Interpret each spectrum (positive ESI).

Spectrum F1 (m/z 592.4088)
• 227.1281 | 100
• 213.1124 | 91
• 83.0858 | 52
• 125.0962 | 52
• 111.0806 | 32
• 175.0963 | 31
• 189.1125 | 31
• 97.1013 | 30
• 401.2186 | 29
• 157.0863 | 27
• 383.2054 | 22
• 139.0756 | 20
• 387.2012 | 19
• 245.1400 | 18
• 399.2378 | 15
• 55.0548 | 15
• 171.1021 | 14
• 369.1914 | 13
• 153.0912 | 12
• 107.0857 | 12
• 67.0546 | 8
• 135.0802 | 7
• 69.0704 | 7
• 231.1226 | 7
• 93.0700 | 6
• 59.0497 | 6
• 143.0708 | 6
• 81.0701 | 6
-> By mass alone: 171.1021 C9H15O3+, 157.0863 C8H13O3+, 153.0912 C9H13O2+, 143.0708 C7H11O3+, 139.0756 C8H11O2+, 135.0802 C9H11O+, 125.0962 C8H13O+, 111.0806 C7H11O+, 107.0857 C8H11+, 97.1013 C7H13+, 93.0700 C7H9+, 83.0858 C6H11+, 81.0701 C6H9+, 67.0546 C5H7+, 59.0497 C3H7O+, 55.0548 C4H7+. No formula scored well. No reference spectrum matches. It comes off at 4.4 min.

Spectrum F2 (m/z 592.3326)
• 227.1280 | 100 <C12H19O4+>
• 213.1126 | 37 <C11H17O4+>
• 125.0963 | 36 <C8H13O+>
• 97.1013 | 28 <C7H13+>
• 189.1119 | 26 <C9H17O4+>
• 83.0858 | 22 <C6H11+>
• 199.0970 | 17 <C10H15O4+>
• 387.2010 | 16 <C19H31O8+>
• 171.1017 | 14 <C9H15O3+>
• 143.0704 | 12 <C7H11O3+>
• 175.0968 | 12 <C8H15O4+>
• 369.1916 | 11 <C19H29O7+>
• 111.0806 | 11 <C7H11O+>
• 401.2155 | 10
• 157.0863 | 10 <C8H13O3+>
• 55.0549 | 9 <C4H7+>
• 245.1389 | 9 <C12H21O5+>
• 383.2054 | 9
• 107.0855 | 8 <C8H11+>
• 139.0756 | 7 <C8H11O2+>
• 415.2338 | 7 <C21H35O8+>
• 397.2240 | 7
• 69.0703 | 6 <C5H9+>
• 67.0546 | 6 <C5H7+>
• 135.0804 | 5 <C9H11O+>
• 125.0601 | 5 <C7H9O2+>
• 79.0544 | 5 <C6H7+>
• 69.0341 | 4
-> Best ion formula, uncertain: C28H50NO12+. It comes off at 4.4 min.

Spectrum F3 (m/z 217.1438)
• 83.0857 | 100 <C6H11+>
• 111.0805 | 72 <C7H11O+>
• 139.0754 | 52 <C8H11O2+ (loss of C3H10O2)>
• 125.0963 | 43 <C8H13O+ (loss of C3H8O3)>
• 157.0863 | 41 <C8H13O3+ (loss of C3H8O)>
• 203.1279 | 37 <C10H19O4+ (loss of CH2)>
• 189.1124 | 32 <C9H17O4+ (loss of C2H4)>
• 55.0547 | 28 <C4H7+>
• 97.1013 | 27 <C7H13+>
• 143.0702 | 19 <C7H11O3+ (loss of C4H10O)>
• 69.0703 | 19 <C5H9+>
• 107.0857 | 16 <C8H11+>
• 93.0700 | 12 <C7H9+>
• 79.0547 | 11 <C6H7+>
• 143.1071 | 11 <C8H15O2+ (loss of C3H6O2)>
• 97.0649 | 11 <C6H9O+>
• 95.0857 | 10 <C7H11+>
• 135.0806 | 10 <C9H11O+ (loss of C2H10O3)>
• 129.0912 | 9 <C7H13O2+ (loss of C4H8O2)>
• 135.1169 | 9 <C10H15+ (loss of CH6O4)>
• 121.0650 | 7 <C8H9O+ (loss of C3H12O3)>
• 171.1017 | 7 <C9H15O3+ (loss of C2H6O)>
• 157.1227 | 6 <C9H17O2+ (loss of C2H4O2)>
• 153.0918 | 6 <C9H13O2+ (loss of C2H8O2)>
• 217.1432 | 5 <C11H21O4+ (precursor)>
• 153.1275 | 5 <C10H17O+ (loss of CH2O2 + H2O)>
• 159.1172 | 5
• 185.1178 | 4 <C10H17O3+ (loss of CH4O)>
-> Tentatively 10-Methoxy-10-oxodecanoic acid, COC(=O)CCCCCCCCC(=O)O or a related isomer (C11H20O4, [M+H]+). It comes off at 4.5 min.

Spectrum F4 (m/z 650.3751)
• 227.1280 | 100 <C12H19O4+>
• 125.0963 | 44 <C8H13O+>
• 189.1120 | 38 <C9H17O4+>
• 97.1013 | 32 <C7H13+>
• 109.1015 | 19 <C8H13+>
• 171.1022 | 16 <C9H15O3+>
• 155.1070 | 15 <C9H15O2+>
• 173.1176 | 12 <C9H17O3+>
• 107.0858 | 12 <C8H11+>
• 245.1381 | 11 <C12H21O5+>
• 427.2302 | 10
• 399.2377 | 10 <C21H35O7+>
• 83.0857 | 10 <C6H11+>
• 67.0548 | 10 <C5H7+>
• 445.2457 | 10
• 135.0804 | 9 <C9H11O+>
• 55.0548 | 9 <C4H7+>
• 415.2346 | 9
• 397.2215 | 8 <C21H33O7+>
• 81.0700 | 7 <C6H9+>
• 132.8651 | 5
• 79.0545 | 5 <C6H7+>
-> Best ion formula, uncertain: C31H56NO13+. It comes off at 4.5 min.

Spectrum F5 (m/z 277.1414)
• 277.1416 | 100 <C14H22NaO4+ (precursor)>
• 107.0857 | 21 <C8H11+>
• 93.0701 | 19 <C7H9+>
• 119.0856 | 17 <C9H11+>
• 95.0856 | 15 <C7H11+>
• 105.0700 | 14 <C8H9+>
• 133.1016 | 14 <C10H13+>
• 81.0699 | 13 <C6H9+>
• 149.0965 | 12 <C10H13O+>
• 151.1123 | 11 <C10H15O+>
• 67.0546 | 11 <C5H7+>
• 135.1173 | 10 <C10H15+>
• 149.1332 | 9 <C11H17+>
• 163.1116 | 9 <C11H15O+>
• 259.1690 | 8
• 173.1319 | 7 <C13H17+>
• 135.0802 | 7 <C9H11O+>
• 95.0494 | 7 <C6H7O+>
• 179.1066 | 7 <C11H15O2+ (loss of C3H7NaO2)>
• 79.0542 | 7 <C6H7+>
• 131.0862 | 7 <C10H11+>
• 121.1019 | 7 <C9H13+>
• 137.0971 | 7 <C9H13O+>
• 83.0494 | 6 <C5H7O+>
• 95.0067 | 5
-> C14H22NaO4+; most likely C14H22O4 as [M+Na]+. No structure assigned. A better scan would help confirm this. It comes off at 4.6 min.

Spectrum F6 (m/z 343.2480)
• 121.1013 | 100 <C9H13+>
• 135.1169 | 86 <C10H15+>
• 191.1796 | 86 <C14H23+>
• 109.1013 | 81 <C8H13+>
• 227.2008 | 70 <C14H27O2+>
• 95.0857 | 68 <C7H11+>
• 81.0701 | 59 <C6H9+>
• 209.1904 | 57 <C14H25O+>
• 69.0702 | 53 <C5H9+>
• 57.0704 | 47 <C4H9+>
• 83.0859 | 40 <C6H11+>
• 107.0857 | 36 <C8H11+>
• 117.0544 | 33 <C5H9O3+>
• 97.1013 | 33 <C7H13+>
• 97.0649 | 32 <C6H9O+>
• 67.0547 | 32 <C5H7+>
• 149.1332 | 24 <C11H17+>
• 143.0709 | 24 <C7H11O3+>
• 93.0703 | 23 <C7H9+>
• 79.0548 | 19 <C6H7+>
• 55.0550 | 17 <C4H7+>
• 111.1172 | 17 <C8H15+>
• 71.0861 | 17 <C5H11+>
• 139.1125 | 16 <C9H15O+>
• 123.1172 | 16 <C9H15+>
• 125.0605 | 15 <C7H9O2+>
• 125.0965 | 15 <C8H13O+>
• 183.1751 | 15 <C12H23O+>
-> Best ion formula, uncertain: C19H35O5+. It comes off at 4.6 min.

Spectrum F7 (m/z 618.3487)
• 227.1280 | 100 <C12H19O4+>
• 123.0805 | 49
• 125.0963 | 41 <C8H13O+>
• 97.1012 | 33 <C7H13+>
• 413.2171 | 33 <C21H33O8+>
• 189.1121 | 30 <C9H17O4+>
• 153.0910 | 18 <C9H13O2+>
• 81.0702 | 18 <C6H9+>
• 397.2230 | 17 <C21H33O7+>
• 171.1014 | 14 <C9H15O3+>
• 79.0545 | 13 <C6H7+>
• 141.0908 | 12 <C8H13O2+>
• 107.0855 | 12 <C8H11+>
• 95.0854 | 12 <C7H11+>
• 187.0967 | 11 <C9H15O4+>
• 169.0858 | 8 <C9H13O3+>
• 243.1230 | 8 <C12H19O5+>
• 105.0701 | 7 <C8H9+>
• 151.0754 | 7 <C9H11O2+>
• 55.0548 | 7 <C4H7+>
• 135.0808 | 6 <C9H11O+>
• 83.0858 | 5 <C6H11+>
• 67.0546 | 5 <C5H7+>
• 245.1379 | 5 <C12H21O5+>
• 415.2328 | 5 <C21H35O8+>
• 99.0437 | 4
• 93.0702 | 3
• 109.1015 | 3
-> Best ion formula, uncertain: C30H52NO12+. This ion alone may not settle the call. It comes off at 4.6 min.

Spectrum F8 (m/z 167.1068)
• 167.1071 | 100 <C10H15O2+ (precursor)>
• 84.9599 | 89
• 107.0857 | 76 <C8H11+ (loss of C2H4O2)>
• 109.0649 | 63 <C7H9O+ (loss of C3H6O)>
• 121.1015 | 49 <C9H13+ (loss of CH2O2)>
• 149.0963 | 45 <C10H13O+ (loss of H2O)>
• 93.0701 | 32 <C7H9+ (loss of C3H6O2)>
• 85.0650 | 32 <C5H9O+ (loss of C5H6O)>
• 149.0601 | 31
• 81.0702 | 30 <C6H9+ (loss of C4H6O2)>
• 125.0963 | 29 <C8H13O+ (loss of C2H2O)>
• 125.1077 | 26
• 79.0545 | 25 <C6H7+ (loss of C4H8O2)>
• 83.0495 | 23 <C5H7O+ (loss of C5H8O)>
• 111.0441 | 19 <C6H7O2+ (loss of C4H8)>
• 97.0650 | 18 <C6H9O+ (loss of C4H6O)>
• 102.9705 | 17
• 131.0857 | 16 <C10H11+ (loss of 2 H2O)>
• 69.0703 | 14 <C5H9+ (loss of C5H6O2)>
• 111.0809 | 14 <C7H11O+ (loss of C3H4O)>
• 95.0494 | 12 <C6H7O+ (loss of C4H8O)>
• 123.0808 | 12
• 91.0544 | 12 <C7H7+ (loss of C3H8O2)>
• 125.0596 | 11 <C7H9O2+ (loss of C3H6)>
• 67.0547 | 11 <C5H7+>
• 97.1014 | 11 <C7H13+ (loss of C3H2O2)>
• 95.0858 | 10 <C7H11+ (loss of C3H4O2)>
• 107.0490 | 10 <C7H7O+ (loss of C3H8O)>
-> Ion formula C10H15O2+; adduct and structure open. It comes off at 4.7 min.

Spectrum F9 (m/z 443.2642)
• 125.0962 | 100 <C8H13O+>
• 97.1012 | 87 <C7H13+>
• 107.0856 | 36 <C8H11+>
• 227.1279 | 28 <C12H19O4+>
• 189.1122 | 25 <C9H17O4+>
• 135.0806 | 25 <C9H11O+>
• 55.0548 | 25 <C4H7+>
• 83.0858 | 22 <C6H11+>
• 217.1439 | 21 <C11H21O4+>
• 443.2644 | 20 <C23H39O8+ (precursor)>
• 153.0909 | 17 <C9H13O2+>
• 171.1017 | 14 <C9H15O3+>
• 67.0547 | 14 <C5H7+>
• 79.0546 | 11 <C6H7+>
• 93.0699 | 9 <C7H9+>
• 69.0339 | 8 <C4H5O+>
• 81.0701 | 8 <C6H9+>
• 143.1066 | 6 <C8H15O2+>
• 69.0703 | 5 <C5H9+>
• 83.0494 | 5 <C5H7O+>
• 109.1011 | 4 <C8H13+>
• 111.0804 | 4
-> Best ion formula, uncertain: C23H39O8+. It comes off at 4.7 min.

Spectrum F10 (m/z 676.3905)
• 227.1280 | 100 <C12H19O4+>
• 125.0963 | 29 <C8H13O+>
• 245.1388 | 28 <C12H21O5+>
• 97.1013 | 22 <C7H13+>
• 415.2329 | 18 <C21H35O8+>
• 189.1118 | 14 <C9H17O4+>
• 163.1123 | 11 <C11H15O+>
• 471.2610 | 10
• 135.0803 | 10 <C9H11O+>
• 153.0909 | 10 <C9H13O2+>
• 135.1174 | 10 <C10H15+>
• 626.5303 | 9
• 107.0857 | 8 <C8H11+>
• 324.2036 | 8
• 59.0498 | 8 <C3H7O+>
• 145.1022 | 8 <C11H13+>
• 109.0653 | 8 <C7H9O+>
• 171.1011 | 8 <C9H15O3+>
• 83.0859 | 8 <C6H11+>
• 186.9429 | 7
• 165.1496 | 7
• 139.1123 | 7 <C9H15O+>
• 62.0726 | 6
• 67.0544 | 6 <C5H7+>
• 72.1008 | 6
• 74.0559 | 5
-> C33H58NO13+; most likely C33H54O13 as [M+NH4]+. No structure assigned. It comes off at 4.7 min.

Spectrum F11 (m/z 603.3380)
• 227.1281 | 100 <C12H19O4+>
• 125.0963 | 72 <C8H13O+>
• 97.1013 | 53 <C7H13+>
• 189.1123 | 50 <C9H17O4+>
• 415.2336 | 34 <C21H35O8+>
• 397.2226 | 32 <C21H33O7+>
• 171.1018 | 23 <C9H15O3+>
• 153.0912 | 23 <C9H13O2+>
• 83.0857 | 17 <C6H11+>
• 107.0856 | 15 <C8H11+>
• 55.0548 | 10 <C4H7+>
• 245.1388 | 10 <C12H21O5+>
• 67.0548 | 10 <C5H7+>
• 135.0805 | 7 <C9H11O+>
• 379.2129 | 6 <C21H31O6+>
• 79.0545 | 6 <C6H7+>
• 81.0702 | 6 <C6H9+>
• 143.1069 | 5 <C8H15O2+>
• 69.0339 | 4 <C4H5O+>
• 109.1012 | 4
• 93.0702 | 3
• 111.0805 | 3
-> Best ion formula, uncertain: C30H51O12+. It comes off at 4.7 min.

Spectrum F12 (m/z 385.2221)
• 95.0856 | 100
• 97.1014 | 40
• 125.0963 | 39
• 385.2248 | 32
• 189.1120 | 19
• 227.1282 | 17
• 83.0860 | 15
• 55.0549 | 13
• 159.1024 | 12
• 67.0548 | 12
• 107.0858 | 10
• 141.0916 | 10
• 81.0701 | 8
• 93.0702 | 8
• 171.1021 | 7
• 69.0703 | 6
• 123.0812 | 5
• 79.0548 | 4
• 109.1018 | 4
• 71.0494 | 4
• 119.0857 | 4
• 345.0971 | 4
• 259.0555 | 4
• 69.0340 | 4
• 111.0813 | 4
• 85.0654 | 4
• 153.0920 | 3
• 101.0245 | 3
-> Ranked ion formulas (unconfirmed): C20H33O7+ 0.79. Assuming C20H33O7+: assigned ions: 227.1282 C12H19O4+, 189.1120 C9H17O4+, 171.1021 C9H15O3+, 159.1024 C8H15O3+, 141.0916 C8H13O2+, 125.0963 C8H13O+, 119.0857 C9H11+, 109.1018 C8H13+, 107.0858 C8H11+, 97.1014 C7H13+, 95.0856 C7H11+, 93.0702 C7H9+, 83.0860 C6H11+, 81.0701 C6H9+, 79.0548 C6H7+, 71.0494 C4H7O+, 69.0703 C5H9+, 67.0548 C5H7+, 55.0549 C4H7+. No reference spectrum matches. It comes off at 4.7 min.

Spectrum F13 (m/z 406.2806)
• 201.1486 | 100 <C11H21O3+>
• 245.1387 | 48 <C12H21O5+>
• 227.1278 | 40
• 57.0704 | 32 <C4H9+>
• 125.0963 | 30 <C8H13O+>
• 371.2435 | 26 <C20H35O6+ (loss of H2O + NH3)>
• 189.1124 | 26 <C9H17O4+>
• 127.1118 | 19 <C8H15O+>
• 97.1013 | 19 <C7H13+>
• 171.1017 | 12 <C9H15O3+>
• 145.1227 | 8 <C8H17O2+>
• 67.0546 | 7 <C5H7+>
• 109.1015 | 6 <C8H13+>
• 107.0854 | 6 <C8H11+>
• 57.0340 | 5 <C3H5O+>
• 83.0857 | 5 <C6H11+>
• 55.0548 | 4 <C4H7+>
• 93.0701 | 4
-> Best ion formula, uncertain: C20H40NO7+. It comes off at 4.9 min.

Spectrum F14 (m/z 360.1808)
• 149.0599 | 100 <C9H9O2+>
• 150.0632 | 76
• 105.0336 | 15 <C7H5O+>
• 106.0371 | 7
• 155.1065 | 6 <C9H15O2+>
• 125.0961 | 5 <C8H13O+>
• 91.0543 | 3
-> Best ion formula, uncertain: C20H26NO5+. It comes off at 5.0 min.

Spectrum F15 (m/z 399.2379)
• 109.1013 | 100 <C8H13+>
• 125.0963 | 85 <C8H13O+>
• 227.1281 | 76 <C12H19O4+>
• 67.0546 | 70 <C5H7+>
• 97.1014 | 64 <C7H13+>
• 399.2384 | 46 <C21H35O7+ (precursor)>
• 189.1123 | 43 <C9H17O4+>
• 55.0547 | 19 <C4H7+>
• 83.0859 | 17 <C6H11+>
• 107.0857 | 16 <C8H11+>
• 173.1175 | 15 <C9H17O3+>
• 171.1017 | 14 <C9H15O3+>
• 81.0701 | 14 <C6H9+>
• 155.1068 | 10 <C9H15O2+>
• 119.0859 | 9 <C9H11+>
• 69.0339 | 8 <C4H5O+>
• 95.0857 | 8 <C7H11+>
• 137.0965 | 8 <C9H13O+>
• 79.0545 | 7 <C6H7+>
• 153.0912 | 7 <C9H13O2+>
• 111.0805 | 6 <C7H11O+>
• 57.0705 | 6 <C4H9+>
• 59.0496 | 5 <C3H7O+>
• 71.0494 | 5 <C4H7O+>
• 93.0697 | 5 <C7H9+>
• 69.0703 | 5 <C5H9+>
• 91.0543 | 5 <C7H7+>
• 143.1073 | 4 <C8H15O2+>
-> Ion formula C21H35O7+; adduct and structure open. A better scan would help confirm this. It comes off at 5.0 min.

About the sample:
Source: Homo sapiens
MS platform: Q Exactive
Material: skin swab
Dataset: Pharm vs Control Skin study
Tags: Skin, Metabolomics, Drugs
